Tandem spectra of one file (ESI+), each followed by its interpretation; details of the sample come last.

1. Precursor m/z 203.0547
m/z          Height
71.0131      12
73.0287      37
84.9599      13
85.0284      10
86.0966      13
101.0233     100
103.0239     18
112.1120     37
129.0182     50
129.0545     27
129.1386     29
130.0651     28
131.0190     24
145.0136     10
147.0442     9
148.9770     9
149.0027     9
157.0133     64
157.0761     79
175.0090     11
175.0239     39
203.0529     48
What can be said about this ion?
Mass differences fit C2H4 to 175.0239, C2H6O to 157.0133, C2H2O3 to 129.0545, C5H8O4 to 71.0131. Low-mass fragments fit 157.0133 C6H5O5+, 145.0136 C5H5O5+, 129.0545 C6H9O3+, 129.0182 C5H5O4+, 101.0233 C4H5O3+, 85.0284 C4H5O2+, 73.0287 C3H5O2+, 71.0131 C3H3O2+. It comes off at 173 s.

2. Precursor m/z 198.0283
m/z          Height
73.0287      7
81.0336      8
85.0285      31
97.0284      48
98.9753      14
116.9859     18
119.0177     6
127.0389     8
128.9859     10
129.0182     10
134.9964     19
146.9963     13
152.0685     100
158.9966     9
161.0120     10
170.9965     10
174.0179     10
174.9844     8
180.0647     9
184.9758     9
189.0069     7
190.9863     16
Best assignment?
Low-mass fragments fit 129.0182 C5H5O4+. It comes off at 193 s.

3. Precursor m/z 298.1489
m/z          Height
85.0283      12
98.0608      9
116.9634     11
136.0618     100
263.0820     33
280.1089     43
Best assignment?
Low-mass fragments fit 85.0283 C4H5O2+. It comes off at 165 s.

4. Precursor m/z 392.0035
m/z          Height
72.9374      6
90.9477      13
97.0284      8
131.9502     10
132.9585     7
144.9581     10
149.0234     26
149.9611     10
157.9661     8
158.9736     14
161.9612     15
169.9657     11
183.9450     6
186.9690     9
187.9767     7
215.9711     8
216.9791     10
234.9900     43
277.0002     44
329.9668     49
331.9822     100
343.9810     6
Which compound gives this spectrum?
Likely inorganic or metal-containing ion. It comes off at 185 s.

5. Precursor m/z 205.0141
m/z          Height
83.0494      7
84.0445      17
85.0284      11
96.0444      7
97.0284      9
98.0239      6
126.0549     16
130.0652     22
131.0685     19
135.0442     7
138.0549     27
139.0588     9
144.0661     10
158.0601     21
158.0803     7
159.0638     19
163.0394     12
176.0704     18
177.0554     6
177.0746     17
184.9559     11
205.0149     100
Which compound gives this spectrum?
Low-mass fragments fit 138.0549 C7H8NO2+, 126.0549 C6H8NO2+, 98.0239 C4H4NO2+. It comes off at 168 s.

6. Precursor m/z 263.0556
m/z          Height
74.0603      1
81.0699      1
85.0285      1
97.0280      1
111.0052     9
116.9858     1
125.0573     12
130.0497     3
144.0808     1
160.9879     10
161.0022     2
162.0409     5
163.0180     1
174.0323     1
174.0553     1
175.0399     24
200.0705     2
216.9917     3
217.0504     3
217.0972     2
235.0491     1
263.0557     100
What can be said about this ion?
Ion formula probably C8H16NaO6S+. It comes off at 194 s.
Fragment ions: 81.0699 = C6H9+; 97.0280 = C5H5O2+; 111.0052 = C3H4NaO3+; 125.0573 = C5H10NaO2+; 160.9879 = C3H6NaO4S+; 175.0399 = C5H12NaO3S+; 217.0504 = C7H14NaO4S+; 263.0557 = C8H16NaO6S+ precursor

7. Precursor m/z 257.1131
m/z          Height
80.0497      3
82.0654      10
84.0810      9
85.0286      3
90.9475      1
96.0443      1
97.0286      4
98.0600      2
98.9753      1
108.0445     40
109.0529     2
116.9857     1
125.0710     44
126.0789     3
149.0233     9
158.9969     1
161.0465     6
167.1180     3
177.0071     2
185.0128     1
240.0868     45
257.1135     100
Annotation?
Tentatively 1-(beta-Ribofuranosyl)-1,4-dihydronicotinamide, NC(=O)C1=CN(C2OC(CO)C(O)C2O)C=CC1 (C11H16N2O5, [M+H]+). It comes off at 211 s.
Fragment ions: 80.0497 = C5H6N+; 82.0654 = C5H8N+; 84.0810 = C5H10N+; 85.0286 = C4H5O2+; 97.0286 = C5H5O2+; 98.0600 = C5H8NO+; 108.0445 = C6H6NO+; 125.0710 = C6H9N2O+; 149.0233 = C8H5O3+; 161.0465 = C9H7NO2+•; 167.1180 = C9H15N2O+; 240.0868 = C11H14NO5+; 257.1135 = C11H17N2O5+ precursor
Ranked candidates for C11H16N2O5 [M+H]+: 56% 1-(beta-Ribofuranosyl)-1,4-dihydronicotinamide, NC(=O)C1=CN(C2OC(CO)C(O)C2O)C=CC1; 3% NC(=O)C1=CN(C2(O)COC(CO)C2O)C=CC1; 41% other

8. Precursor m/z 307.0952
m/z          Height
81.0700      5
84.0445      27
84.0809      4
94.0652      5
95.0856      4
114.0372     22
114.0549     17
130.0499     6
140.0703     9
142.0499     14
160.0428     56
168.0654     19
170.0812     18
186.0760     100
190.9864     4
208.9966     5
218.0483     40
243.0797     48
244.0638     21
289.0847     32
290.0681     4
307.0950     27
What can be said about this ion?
Ion formula probably C11H19N2O6S+. It comes off at 183 s.
Fragment ions: 81.0700 = C6H9+; 84.0445 = C4H6NO+; 84.0809 = C5H10N+; 94.0652 = C6H8N+; 95.0856 = C7H11+; 114.0372 = C5H8NS+; 114.0549 = C5H8NO2+; 130.0499 = C5H8NO3+; 140.0703 = C7H10NO2+; 142.0499 = C6H8NO3+; 160.0428 = C6H10NO2S+; 168.0654 = C8H10NO3+; 170.0812 = C8H12NO3+; 186.0760 = C8H12NO4+; 218.0483 = C8H12NO4S+; 243.0797 = C10H15N2O3S+; 244.0638 = C10H14NO4S+; 289.0847 = C11H17N2O5S+; 307.0950 = C11H19N2O6S+ precursor

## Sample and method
Organism: Solanum lycopersicum
MS platform: Q Exactive
Study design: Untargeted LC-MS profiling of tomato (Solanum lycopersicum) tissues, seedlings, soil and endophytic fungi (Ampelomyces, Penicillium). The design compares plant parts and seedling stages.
Run details: method: Scherzo column, positive ESI, Q Exactive; material: Seedling; extract: methanol-water (1:1); time: 3 days post planting
Study: Tomato Endophyte Positive Mode
Keywords: Tomato, Endophyte
